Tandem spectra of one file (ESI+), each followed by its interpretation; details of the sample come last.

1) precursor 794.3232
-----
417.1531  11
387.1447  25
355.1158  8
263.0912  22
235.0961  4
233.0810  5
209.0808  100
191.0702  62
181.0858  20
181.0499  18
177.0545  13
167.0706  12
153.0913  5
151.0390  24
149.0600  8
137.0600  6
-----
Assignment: Tentatively COc1cc(C(O)C(CO)Oc2c(OC)cc(C3OC(c4cc(OC)c(O)c(OC)c4)C4COCC34)cc2OC)ccc1OC1OC(CO)C(O)C(O)C1O or a related isomer (C38H48O17, [M+NH4]+). Class: Lignan glycosides. Estimated probability 0.52. RT 5.0 min.
Peak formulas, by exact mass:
  417.1531 = C32H19N+•
  387.1447 = C21H23O7+
  263.0912 = C14H15O5+
  233.0810 = C13H13O4+
  209.0808 = C11H13O4+
  191.0702 = C11H11O3+
  181.0858 = C10H13O3+
  181.0499 = C9H9O4+
  177.0545 = C10H9O3+
  167.0706 = C9H11O3+
  153.0913 = C9H13O2+
  151.0390 = C8H7O3+
  149.0600 = C9H9O2+
  137.0600 = C8H9O2+

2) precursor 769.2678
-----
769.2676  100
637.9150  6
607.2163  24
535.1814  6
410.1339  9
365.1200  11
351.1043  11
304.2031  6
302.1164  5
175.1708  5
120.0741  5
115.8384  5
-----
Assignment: Tentatively COc1cc(C2OC(c3cc(OC)c(OC(CO)C(O)c4ccc(OC5OC(CO)C(O)C(O)C5O)c(OC)c4)c(OC)c3)C3COCC23)ccc1O or a related isomer (C37H46O16, [M+Na]+). Estimated probability 0.51. RT 5.0 min.
Peak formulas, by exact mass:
  769.2676 = C37H46NaO16+ precursor
  607.2163 = C31H36NaO11+
  410.1339 = C21H23NaO7+•
  365.1200 = C25H17O3+
  302.1164 = C17H18O5+•
  175.1708 = C10H23O2+

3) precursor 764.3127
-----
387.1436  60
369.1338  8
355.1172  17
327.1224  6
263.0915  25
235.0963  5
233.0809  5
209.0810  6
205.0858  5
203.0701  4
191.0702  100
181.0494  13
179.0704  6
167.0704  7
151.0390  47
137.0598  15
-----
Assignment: Tentatively COc1cc(C2OC(c3cc(OC)c(OC(CO)C(O)c4ccc(OC5OC(CO)C(O)C(O)C5O)c(OC)c4)c(OC)c3)C3COCC23)ccc1O or a related isomer (C37H46O16, [M+NH4]+). Estimated probability 0.52. RT 5.0 min.
Peak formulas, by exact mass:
  387.1436 = C21H23O7+
  369.1338 = C21H21O6+
  263.0915 = C14H15O5+
  235.0963 = C13H15O4+
  233.0809 = C13H13O4+
  209.0810 = C11H13O4+
  205.0858 = C12H13O3+
  203.0701 = C12H11O3+
  191.0702 = C11H11O3+
  181.0494 = C9H9O4+
  179.0704 = C10H11O3+
  167.0704 = C9H11O3+
  151.0390 = C8H7O3+
  137.0598 = C8H9O2+

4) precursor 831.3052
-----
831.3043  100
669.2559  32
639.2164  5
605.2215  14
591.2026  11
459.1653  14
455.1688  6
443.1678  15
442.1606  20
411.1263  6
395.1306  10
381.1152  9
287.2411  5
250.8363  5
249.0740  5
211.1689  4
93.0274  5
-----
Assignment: C39H52NaO18+; most likely C39H52O18 as [M+Na]+. No structure assigned. Class: Lignan glycosides. This scan alone may not settle the call. Estimated probability 0.83. RT 4.9 min.
Peak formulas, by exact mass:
  831.3043 = C39H52NaO18+ precursor
  639.2164 = C26H39O18+
  605.2215 = C28H38NaO13+
  455.1688 = C23H28NaO8+
  443.1678 = C22H28NaO8+
  442.1606 = C22H27NaO8+•
  411.1263 = C17H24NaO10+
  395.1306 = C26H19O4+
  249.0740 = C11H14NaO5+

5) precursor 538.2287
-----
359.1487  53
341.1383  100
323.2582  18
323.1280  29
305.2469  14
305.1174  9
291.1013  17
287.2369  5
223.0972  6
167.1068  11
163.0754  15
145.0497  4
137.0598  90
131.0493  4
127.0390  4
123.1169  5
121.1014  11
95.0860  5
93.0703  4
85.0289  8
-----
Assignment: Tentatively Matairesinoside, COc1cc(CC2COC(=O)C2Cc2ccc(OC3OC(CO)C(O)C(O)C3O)c(OC)c2)ccc1O or a related isomer (C26H32O11, [M+NH4]+). Estimated probability 0.51. RT 5.0 min.
Peak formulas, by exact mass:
  359.1487 = C20H23O6+
  341.1383 = C20H21O5+
  291.1013 = C19H15O3+
  287.2369 = C20H31O+
  223.0972 = C12H15O4+
  167.1068 = C10H15O2+
  163.0754 = C10H11O2+
  145.0497 = C6H9O4+
  137.0598 = C8H9O2+
  131.0493 = C9H7O+
  127.0390 = C6H7O3+
  123.1169 = C9H15+
  121.1014 = C9H13+
  95.0860 = C7H11+
  93.0703 = C7H9+
  85.0289 = C4H5O2+
Ranked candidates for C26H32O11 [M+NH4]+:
  51% Matairesinoside, COc1cc(CC2COC(=O)C2Cc2ccc(OC3OC(CO)C(O)C(O)C3O)c(OC)c2)ccc1O
  8% Styraxlignolide d, COc1cc(CC2C(=O)OCC2Cc2ccc(OC3OC(CO)C(O)C(O)C3O)c(OC)c2)ccc1O
  41% none of these

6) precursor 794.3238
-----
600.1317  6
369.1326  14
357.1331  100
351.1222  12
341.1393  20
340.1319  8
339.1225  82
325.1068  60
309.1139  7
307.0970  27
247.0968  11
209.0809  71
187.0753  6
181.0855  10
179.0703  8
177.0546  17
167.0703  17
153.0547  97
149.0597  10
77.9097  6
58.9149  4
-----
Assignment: Tentatively COc1cc(C(O)C(CO)Oc2c(OC)cc(C3OC(c4cc(OC)c(O)c(OC)c4)C4COCC34)cc2OC)ccc1OC1OC(CO)C(O)C(O)C1O or a related isomer (C38H48O17, [M+NH4]+). Class: Lignan glycosides. Estimated probability 0.51. RT 4.8 min.
Peak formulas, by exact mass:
  357.1331 = C20H21O6+
  341.1393 = C20H21O5+
  339.1225 = C20H19O5+
  325.1068 = C19H17O5+
  309.1139 = C19H17O4+
  307.0970 = C19H15O4+
  247.0968 = C14H15O4+
  209.0809 = C11H13O4+
  187.0753 = C12H11O2+
  179.0703 = C10H11O3+
  177.0546 = C10H9O3+
  167.0703 = C9H11O3+
  153.0547 = C8H9O3+
  149.0597 = C9H9O2+

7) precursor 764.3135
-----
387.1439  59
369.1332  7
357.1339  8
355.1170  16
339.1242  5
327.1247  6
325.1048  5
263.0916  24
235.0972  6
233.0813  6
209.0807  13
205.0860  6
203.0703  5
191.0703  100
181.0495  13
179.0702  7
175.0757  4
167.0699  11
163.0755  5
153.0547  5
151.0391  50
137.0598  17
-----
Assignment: Tentatively COc1cc(C2OC(c3cc(OC)c(OC(CO)C(O)c4ccc(OC5OC(CO)C(O)C(O)C5O)c(OC)c4)c(OC)c3)C3COCC23)ccc1O or a related isomer (C37H46O16, [M+NH4]+). Class: Lignan glycosides. Estimated probability 0.52. RT 5.0 min.
Peak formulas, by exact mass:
  387.1439 = C21H23O7+
  369.1332 = C21H21O6+
  357.1339 = C20H21O6+
  339.1242 = C20H19O5+
  327.1247 = C19H19O5+
  263.0916 = C14H15O5+
  235.0972 = C13H15O4+
  233.0813 = C13H13O4+
  209.0807 = C11H13O4+
  205.0860 = C12H13O3+
  203.0703 = C12H11O3+
  191.0703 = C11H11O3+
  181.0495 = C9H9O4+
  179.0702 = C10H11O3+
  175.0757 = C11H11O2+
  167.0699 = C9H11O3+
  163.0755 = C10H11O2+
  153.0547 = C8H9O3+
  151.0391 = C8H7O3+
  137.0598 = C8H9O2+

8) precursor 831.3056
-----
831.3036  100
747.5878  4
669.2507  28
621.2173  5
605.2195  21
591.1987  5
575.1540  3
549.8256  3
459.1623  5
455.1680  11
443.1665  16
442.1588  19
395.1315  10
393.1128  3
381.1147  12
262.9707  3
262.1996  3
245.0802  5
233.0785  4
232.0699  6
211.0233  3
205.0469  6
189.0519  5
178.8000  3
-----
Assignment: C39H52NaO18+; most likely C39H52O18 as [M+Na]+. No structure assigned. Class: Lignan glycosides. This scan alone may not settle the call. Estimated probability 0.85. RT 4.9 min.
Peak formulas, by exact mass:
  831.3036 = C39H52NaO18+ precursor
  459.1623 = C22H28NaO9+
  455.1680 = C23H28NaO8+
  443.1665 = C31H23O3+
  442.1588 = C31H22O3+•
  395.1315 = C17H24NaO9+
  393.1128 = C26H17O4+
  381.1147 = C25H17O4+
  245.0802 = C12H14NaO4+
  233.0785 = C11H14NaO4+
  205.0469 = C9H10NaO4+
  189.0519 = C9H10NaO3+

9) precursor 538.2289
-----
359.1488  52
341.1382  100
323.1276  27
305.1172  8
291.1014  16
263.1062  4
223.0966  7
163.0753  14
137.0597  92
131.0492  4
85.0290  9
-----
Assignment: Tentatively Matairesinoside, COc1cc(CC2COC(=O)C2Cc2ccc(OC3OC(CO)C(O)C(O)C3O)c(OC)c2)ccc1O or a related isomer (C26H32O11, [M+NH4]+). Class: Lignan glycosides. Estimated probability 0.53. RT 5.0 min.
Peak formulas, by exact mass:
  359.1488 = C20H23O6+
  341.1382 = C20H21O5+
  291.1014 = C19H15O3+
  223.0966 = C12H15O4+
  163.0753 = C10H11O2+
  137.0597 = C8H9O2+
  131.0492 = C9H7O+
  85.0290 = C4H5O2+
Ranked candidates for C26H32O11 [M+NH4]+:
  53% Matairesinoside, COc1cc(CC2COC(=O)C2Cc2ccc(OC3OC(CO)C(O)C(O)C3O)c(OC)c2)ccc1O
  8% Styraxlignolide d, COc1cc(CC2C(=O)OCC2Cc2ccc(OC3OC(CO)C(O)C(O)C3O)c(OC)c2)ccc1O
  39% none of these

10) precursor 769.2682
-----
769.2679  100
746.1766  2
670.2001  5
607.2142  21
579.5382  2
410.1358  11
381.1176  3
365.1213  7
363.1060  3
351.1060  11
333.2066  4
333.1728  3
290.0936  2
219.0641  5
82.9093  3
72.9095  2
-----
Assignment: C37H46NaO16+; most likely C37H46O16 as [M+Na]+. No structure assigned. Estimated probability 0.95. RT 5.0 min.
Peak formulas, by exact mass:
  769.2679 = C37H46NaO16+ precursor
  381.1176 = C16H22NaO9+
  365.1213 = C16H22NaO8+
  363.1060 = C16H20NaO8+
  351.1060 = C15H20NaO8+
  333.2066 = C20H29O4+
  219.0641 = C10H12NaO4+
Ranked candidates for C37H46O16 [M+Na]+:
  14% COc1cc(C2OCC3C(c4cc(OC)c(OC(CO)C(O)c5ccc(OC6OC(CO)C(O)C(O)C6O)c(OC)c5)c(OC)c4)OCC23)ccc1O (in silico)
  4% COc1cc(C2OC(c3cc(OC)c(OC(CO)C(O)c4ccc(OC5OC(CO)C(O)C(O)C5O)c(OC)c4)c(OC)c3)C3COCC23)ccc1O
  82% none of these

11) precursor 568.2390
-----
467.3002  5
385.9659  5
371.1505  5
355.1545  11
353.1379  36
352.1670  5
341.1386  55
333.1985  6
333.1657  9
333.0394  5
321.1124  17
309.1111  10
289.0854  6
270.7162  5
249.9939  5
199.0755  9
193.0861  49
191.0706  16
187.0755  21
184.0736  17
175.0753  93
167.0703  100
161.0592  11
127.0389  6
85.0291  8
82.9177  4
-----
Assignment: Tentatively COc1cc(C2Oc3c(OC)cc(C=CCO)cc3C2COC2OC(CO)C(O)C(O)C2O)cc(OC)c1O or a related isomer (C27H34O12, [M+NH4]+). Class: 2-arylbenzofuran flavonoids. Estimated probability 0.52. RT 4.9 min.
Peak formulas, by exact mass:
  371.1505 = C21H23O6+
  355.1545 = C21H23O5+
  341.1386 = C20H21O5+
  199.0755 = C13H11O2+
  193.0861 = C11H13O3+
  191.0706 = C11H11O3+
  187.0755 = C12H11O2+
  184.0736 = C9H12O4+•
  175.0753 = C11H11O2+
  167.0703 = C9H11O3+
  127.0389 = C6H7O3+
  85.0291 = C4H5O2+

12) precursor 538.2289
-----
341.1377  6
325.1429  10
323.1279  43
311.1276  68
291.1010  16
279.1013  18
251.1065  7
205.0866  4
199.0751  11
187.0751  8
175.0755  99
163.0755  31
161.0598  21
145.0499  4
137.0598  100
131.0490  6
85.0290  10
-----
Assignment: Tentatively COc1cc(C2Oc3c(OC)cc(C=CCO)cc3C2COC2OC(CO)C(O)C(O)C2O)ccc1O or a related isomer (C26H32O11, [M+NH4]+). Class: 2-arylbenzofuran flavonoids. Estimated probability 0.52. RT 4.9 min.
Peak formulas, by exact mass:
  311.1276 = C19H19O4+
  279.1013 = C18H15O3+
  251.1065 = C17H15O2+
  205.0866 = C12H13O3+
  199.0751 = C13H11O2+
  187.0751 = C12H11O2+
  175.0755 = C11H11O2+
  163.0755 = C10H11O2+
  161.0598 = C10H9O2+
  145.0499 = C6H9O4+
  137.0598 = C8H9O2+
  131.0490 = C9H7O+
  85.0290 = C4H5O2+
Ranked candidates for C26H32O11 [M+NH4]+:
  30% Dehydrodiconiferyl alcohol 4-O-beta-D-glucopyranoside, COc1cc(C2Oc3c(OC)cc(C=CCO)cc3C2CO)ccc1OC1OC(CO)C(O)C(O)C1O
  5% COc1cc(C2Oc3c(OC)cc(C=CCO)cc3C2COC2OC(CO)C(O)C(O)C2O)ccc1O
  5% COc1cc(C2Oc3c(OC)cc(C=CCOC4OC(CO)C(O)C(O)C4O)cc3C2CO)ccc1O
  60% none of these

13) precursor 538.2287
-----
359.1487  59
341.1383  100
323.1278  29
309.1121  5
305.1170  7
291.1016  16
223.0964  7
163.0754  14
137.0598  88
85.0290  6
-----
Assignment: Tentatively Matairesinoside, COc1cc(CC2COC(=O)C2Cc2ccc(OC3OC(CO)C(O)C(O)C3O)c(OC)c2)ccc1O or a related isomer (C26H32O11, [M+NH4]+). Class: Lignan glycosides. Estimated probability 0.53. RT 5.0 min.
Peak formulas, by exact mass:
  359.1487 = C20H23O6+
  341.1383 = C20H21O5+
  291.1016 = C19H15O3+
  223.0964 = C12H15O4+
  163.0754 = C10H11O2+
  137.0598 = C8H9O2+
  85.0290 = C4H5O2+
Ranked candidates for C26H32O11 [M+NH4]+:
  53% Matairesinoside, COc1cc(CC2COC(=O)C2Cc2ccc(OC3OC(CO)C(O)C(O)C3O)c(OC)c2)ccc1O
  8% Styraxlignolide d, COc1cc(CC2C(=O)OCC2Cc2ccc(OC3OC(CO)C(O)C(O)C3O)c(OC)c2)ccc1O
  39% none of these

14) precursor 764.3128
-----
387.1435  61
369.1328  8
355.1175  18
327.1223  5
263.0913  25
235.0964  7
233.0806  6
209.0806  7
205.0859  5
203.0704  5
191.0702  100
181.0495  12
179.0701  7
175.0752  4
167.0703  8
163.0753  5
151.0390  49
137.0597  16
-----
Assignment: Tentatively COc1cc(C2OC(c3cc(OC)c(OC(CO)C(O)c4ccc(OC5OC(CO)C(O)C(O)C5O)c(OC)c4)c(OC)c3)C3COCC23)ccc1O or a related isomer (C37H46O16, [M+NH4]+). Class: Lignan glycosides. Estimated probability 0.52. RT 5.0 min.
Peak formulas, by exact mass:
  387.1435 = C21H23O7+
  355.1175 = C20H19O6+
  263.0913 = C14H15O5+
  235.0964 = C13H15O4+
  209.0806 = C11H13O4+
  205.0859 = C12H13O3+
  203.0704 = C12H11O3+
  191.0702 = C11H11O3+
  181.0495 = C9H9O4+
  179.0701 = C10H11O3+
  175.0752 = C11H11O2+
  167.0703 = C9H11O3+
  163.0753 = C10H11O2+
  151.0390 = C8H7O3+
  137.0597 = C8H9O2+

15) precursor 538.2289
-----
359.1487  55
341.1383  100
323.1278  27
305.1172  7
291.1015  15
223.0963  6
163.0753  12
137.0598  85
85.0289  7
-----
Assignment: Tentatively Matairesinoside, COc1cc(CC2COC(=O)C2Cc2ccc(OC3OC(CO)C(O)C(O)C3O)c(OC)c2)ccc1O or a related isomer (C26H32O11, [M+NH4]+). Class: Lignan glycosides. Estimated probability 0.53. RT 5.0 min.
Peak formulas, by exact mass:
  359.1487 = C20H23O6+
  341.1383 = C20H21O5+
  291.1015 = C19H15O3+
  223.0963 = C12H15O4+
  163.0753 = C10H11O2+
  137.0598 = C8H9O2+
  85.0289 = C4H5O2+
Ranked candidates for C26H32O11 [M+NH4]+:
  53% Matairesinoside, COc1cc(CC2COC(=O)C2Cc2ccc(OC3OC(CO)C(O)C(O)C3O)c(OC)c2)ccc1O
  8% Styraxlignolide d, COc1cc(CC2C(=O)OCC2Cc2ccc(OC3OC(CO)C(O)C(O)C3O)c(OC)c2)ccc1O
  39% none of these

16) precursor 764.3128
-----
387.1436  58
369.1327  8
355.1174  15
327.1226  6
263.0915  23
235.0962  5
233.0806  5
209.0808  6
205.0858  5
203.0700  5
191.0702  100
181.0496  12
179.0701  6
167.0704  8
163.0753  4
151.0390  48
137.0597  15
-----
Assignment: Tentatively COc1cc(C2OC(c3cc(OC)c(OC(CO)C(O)c4ccc(OC5OC(CO)C(O)C(O)C5O)c(OC)c4)c(OC)c3)C3COCC23)ccc1O or a related isomer (C37H46O16, [M+NH4]+). Class: Lignan glycosides. Estimated probability 0.52. RT 5.0 min.
Peak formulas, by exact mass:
  387.1436 = C21H23O7+
  355.1174 = C20H19O6+
  327.1226 = C19H19O5+
  263.0915 = C14H15O5+
  233.0806 = C13H13O4+
  209.0808 = C11H13O4+
  205.0858 = C12H13O3+
  203.0700 = C12H11O3+
  191.0702 = C11H11O3+
  181.0496 = C9H9O4+
  179.0701 = C10H11O3+
  167.0704 = C9H11O3+
  163.0753 = C10H11O2+
  151.0390 = C8H7O3+
  137.0597 = C8H9O2+

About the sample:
Source: Schoenoplectus pungens
Acquired on: Orbitrap Fusion
Study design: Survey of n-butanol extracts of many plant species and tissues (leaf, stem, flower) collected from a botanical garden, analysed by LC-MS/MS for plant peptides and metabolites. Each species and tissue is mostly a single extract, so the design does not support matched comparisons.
Material: stem
Setting: botanical garden, adult live plants
Title: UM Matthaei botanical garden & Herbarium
Tags: Plant peptides
